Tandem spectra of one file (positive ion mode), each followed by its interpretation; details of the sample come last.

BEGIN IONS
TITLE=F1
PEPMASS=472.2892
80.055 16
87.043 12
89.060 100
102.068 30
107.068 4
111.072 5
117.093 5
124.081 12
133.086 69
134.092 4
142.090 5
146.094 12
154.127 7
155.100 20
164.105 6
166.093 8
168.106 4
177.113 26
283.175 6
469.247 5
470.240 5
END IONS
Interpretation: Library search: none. Formula: undetermined. Low-mass fragments fit 133.086 C6H13O3+, 89.060 C4H9O2+, 87.043 C4H7O2+. Retention 161 s.

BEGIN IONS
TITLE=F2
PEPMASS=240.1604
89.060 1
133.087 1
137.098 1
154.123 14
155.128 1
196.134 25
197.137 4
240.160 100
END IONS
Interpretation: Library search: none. Formula: undetermined. Low-mass fragments fit 154.123 C9H16NO+, 89.060 C4H9O2+. Retention 171 s.

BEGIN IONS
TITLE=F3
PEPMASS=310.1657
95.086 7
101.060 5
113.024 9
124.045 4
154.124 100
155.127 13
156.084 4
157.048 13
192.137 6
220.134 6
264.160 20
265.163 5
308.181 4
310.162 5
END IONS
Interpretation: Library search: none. Formula: undetermined. Precursor loses CH2O2 to 264.160. Low-mass fragments fit 113.024 C5H5O3+. Retention 171 s.

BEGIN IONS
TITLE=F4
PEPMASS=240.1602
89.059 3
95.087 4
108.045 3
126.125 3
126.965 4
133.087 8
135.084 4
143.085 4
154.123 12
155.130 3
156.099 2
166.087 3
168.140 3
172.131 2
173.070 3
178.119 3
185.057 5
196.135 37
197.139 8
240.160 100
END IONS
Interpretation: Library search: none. Formula: undetermined. Low-mass fragments fit 166.087 C9H12NO2+, 154.123 C9H16NO+, 108.045 C6H6NO+, 89.059 C4H9O2+. Retention 172 s.

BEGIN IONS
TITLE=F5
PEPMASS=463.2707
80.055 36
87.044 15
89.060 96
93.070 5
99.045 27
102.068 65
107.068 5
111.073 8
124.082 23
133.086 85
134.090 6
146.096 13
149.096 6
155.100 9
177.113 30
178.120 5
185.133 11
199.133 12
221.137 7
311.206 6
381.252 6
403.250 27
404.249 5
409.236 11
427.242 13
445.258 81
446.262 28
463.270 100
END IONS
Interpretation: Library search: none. Formula: undetermined. Precursor loses H2O to 445.258, C2H4O2 to 403.250. Low-mass fragments fit 146.096 C10H12N+, 133.086 C6H13O3+, 99.045 C5H7O2+, 93.070 C7H9+, 89.060 C4H9O2+, 87.044 C4H7O2+. Retention 175 s.

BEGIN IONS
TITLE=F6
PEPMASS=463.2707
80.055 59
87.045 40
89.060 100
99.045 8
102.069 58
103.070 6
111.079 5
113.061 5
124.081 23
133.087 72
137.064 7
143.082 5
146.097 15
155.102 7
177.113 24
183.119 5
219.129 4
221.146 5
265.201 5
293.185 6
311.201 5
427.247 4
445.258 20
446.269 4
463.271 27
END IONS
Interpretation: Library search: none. Formula: undetermined. Precursor loses H2O to 445.258. Low-mass fragments fit 146.097 C10H12N+, 89.060 C4H9O2+, 87.045 C4H7O2+. Retention 177 s.

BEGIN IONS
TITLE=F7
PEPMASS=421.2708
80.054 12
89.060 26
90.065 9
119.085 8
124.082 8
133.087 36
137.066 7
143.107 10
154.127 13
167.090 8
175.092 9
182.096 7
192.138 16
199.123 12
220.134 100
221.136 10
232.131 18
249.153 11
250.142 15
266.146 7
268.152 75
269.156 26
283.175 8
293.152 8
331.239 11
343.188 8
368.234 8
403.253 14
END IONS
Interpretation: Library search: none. Formula: undetermined. Low-mass fragments fit 143.107 C8H15O2+, 119.085 C9H11+, 89.060 C4H9O2+. Retention 178 s.

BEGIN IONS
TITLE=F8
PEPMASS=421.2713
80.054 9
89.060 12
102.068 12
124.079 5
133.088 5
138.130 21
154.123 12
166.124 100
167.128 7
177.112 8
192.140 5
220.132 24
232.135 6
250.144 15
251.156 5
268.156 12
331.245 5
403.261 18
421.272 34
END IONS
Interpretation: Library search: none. Formula: undetermined. Precursor loses H2O to 403.261. Low-mass fragments fit 89.060 C4H9O2+. Retention 182 s.

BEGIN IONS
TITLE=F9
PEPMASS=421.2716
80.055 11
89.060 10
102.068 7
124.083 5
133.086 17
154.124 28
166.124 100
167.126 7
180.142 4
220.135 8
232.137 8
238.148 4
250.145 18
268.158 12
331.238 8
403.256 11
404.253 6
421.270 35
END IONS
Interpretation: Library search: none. Formula: undetermined. Low-mass fragments fit 133.086 C6H13O3+, 89.060 C4H9O2+. Retention 182 s.

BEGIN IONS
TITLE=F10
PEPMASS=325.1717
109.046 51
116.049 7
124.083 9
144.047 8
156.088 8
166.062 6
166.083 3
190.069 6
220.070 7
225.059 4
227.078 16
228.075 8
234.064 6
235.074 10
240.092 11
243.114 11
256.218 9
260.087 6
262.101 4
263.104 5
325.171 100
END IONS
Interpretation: Ion formula C20H22FN2O+; adduct and structure open. Retention 185 s.

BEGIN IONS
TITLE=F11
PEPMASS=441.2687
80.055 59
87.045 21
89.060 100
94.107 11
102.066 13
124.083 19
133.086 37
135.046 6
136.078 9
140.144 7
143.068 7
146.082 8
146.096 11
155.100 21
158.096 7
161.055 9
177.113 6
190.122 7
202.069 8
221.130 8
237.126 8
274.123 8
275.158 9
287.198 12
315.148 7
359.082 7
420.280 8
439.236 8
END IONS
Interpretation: Tentative composition C20H41O10+. (p = 0.80). Retention 186 s.
Peaks: 87.045 C4H7O2+; 89.060 C4H9O2+; 133.086 C6H13O3+; 177.113 C8H17O4+; 237.126 C17H17O+
Candidates for C20H42O11 [M+H-H2O]+, with the chance of each: decaethylene glycol, OCCOCCOCCOCCOCCOCCOCCOCCOCCOCCO, p=0.30; none of these, p=0.70

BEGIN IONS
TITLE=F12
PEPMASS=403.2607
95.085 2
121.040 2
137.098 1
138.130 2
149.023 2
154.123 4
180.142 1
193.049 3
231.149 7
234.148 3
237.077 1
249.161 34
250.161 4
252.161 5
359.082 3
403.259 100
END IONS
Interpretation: Tentative composition C23H35N2O4+. A better scan would help confirm this. Retention 187 s.

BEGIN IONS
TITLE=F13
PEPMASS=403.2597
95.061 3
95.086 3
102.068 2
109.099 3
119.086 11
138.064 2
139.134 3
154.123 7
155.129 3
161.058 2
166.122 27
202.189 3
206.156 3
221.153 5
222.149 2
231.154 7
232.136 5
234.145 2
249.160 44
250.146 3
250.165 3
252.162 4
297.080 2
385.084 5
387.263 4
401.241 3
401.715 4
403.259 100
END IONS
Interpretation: Likely formula C23H34N2O4 ([M+H]+, ion C23H35N2O4+). (p = 0.81). Retention 189 s.
Peaks: 95.086 C7H11+; 154.123 C9H16NO+; 166.122 C10H16NO+; 221.153 C14H21O2+; 222.149 C13H20NO2+; 249.160 C14H21N2O2+; 403.259 C23H35N2O4+ (precursor)
Candidates for C23H34N2O4 [M+H]+, with the chance of each: CCCCn1c2c(cc(C(=O)NC3CCCCC3C(=O)OCC)c1=O)CCCC2, p=0.07; CCOc1ccc(CCNC(=O)C2CCC(=O)N2C2CCCCC2)cc1OCC, p=0.04; none of these, p=0.89

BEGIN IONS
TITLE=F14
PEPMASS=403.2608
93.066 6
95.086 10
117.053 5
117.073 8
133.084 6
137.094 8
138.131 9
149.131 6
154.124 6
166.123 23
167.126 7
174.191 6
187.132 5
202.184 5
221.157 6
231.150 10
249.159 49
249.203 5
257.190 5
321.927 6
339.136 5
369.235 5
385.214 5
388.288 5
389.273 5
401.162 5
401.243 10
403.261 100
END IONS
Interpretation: Tentative composition C23H35N2O4+. A better scan would help confirm this. Retention 190 s.

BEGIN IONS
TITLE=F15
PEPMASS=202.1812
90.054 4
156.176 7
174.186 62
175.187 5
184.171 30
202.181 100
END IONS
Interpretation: Tentative composition C11H24NO2+. A better scan would help confirm this. Retention 191 s.

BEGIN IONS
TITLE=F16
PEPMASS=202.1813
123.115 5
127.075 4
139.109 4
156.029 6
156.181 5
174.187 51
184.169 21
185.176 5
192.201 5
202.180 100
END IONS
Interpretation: Ion formula C11H24NO2+; adduct and structure open. A better scan would help confirm this. Retention 192 s.

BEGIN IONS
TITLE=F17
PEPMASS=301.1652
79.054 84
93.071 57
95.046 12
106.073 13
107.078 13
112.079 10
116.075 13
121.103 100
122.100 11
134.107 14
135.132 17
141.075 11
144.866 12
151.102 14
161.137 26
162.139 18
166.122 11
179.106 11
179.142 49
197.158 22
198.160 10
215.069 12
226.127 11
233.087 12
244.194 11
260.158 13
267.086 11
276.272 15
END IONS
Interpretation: Ion formula C15H25O6+; adduct and structure open. A better scan would help confirm this. Much of the strong signal is not assigned to this ion. Retention 192 s.

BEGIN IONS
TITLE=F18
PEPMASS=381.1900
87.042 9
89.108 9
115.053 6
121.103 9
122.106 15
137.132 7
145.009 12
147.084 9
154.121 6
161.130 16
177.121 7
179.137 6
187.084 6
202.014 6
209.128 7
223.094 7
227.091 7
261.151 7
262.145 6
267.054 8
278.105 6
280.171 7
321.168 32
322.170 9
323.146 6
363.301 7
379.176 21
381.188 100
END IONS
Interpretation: Tentative composition C18H30NaO7+. A better scan would help confirm this. Retention 193 s.

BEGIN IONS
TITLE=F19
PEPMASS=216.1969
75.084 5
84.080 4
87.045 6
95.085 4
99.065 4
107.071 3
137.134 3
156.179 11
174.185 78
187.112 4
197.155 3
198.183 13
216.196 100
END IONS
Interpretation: Likely formula C12H25NO2 ([M+H]+, ion C12H26NO2+). A better scan would help confirm this. (p = 0.88). Retention 194 s.
Peaks: 84.080 C5H10N+; 87.045 C4H7O2+; 95.085 C7H11+; 174.185 C10H24NO+ (loss of C2H2O); 216.196 C12H26NO2+ (precursor)
Candidates for C12H25NO2 [M+H]+, with the chance of each: CC(=O)NCCCCCCCCCCO (in silico), p=0.12; CCCCCCCCN(CCO)C(C)=O (in silico), p=0.03; none of these, p=0.85

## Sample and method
Source: Homo sapiens
MS platform: maXis
Study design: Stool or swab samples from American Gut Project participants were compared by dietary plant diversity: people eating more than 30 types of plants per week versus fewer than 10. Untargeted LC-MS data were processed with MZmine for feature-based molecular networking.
Method: maXis QTOF LC-MS
Title: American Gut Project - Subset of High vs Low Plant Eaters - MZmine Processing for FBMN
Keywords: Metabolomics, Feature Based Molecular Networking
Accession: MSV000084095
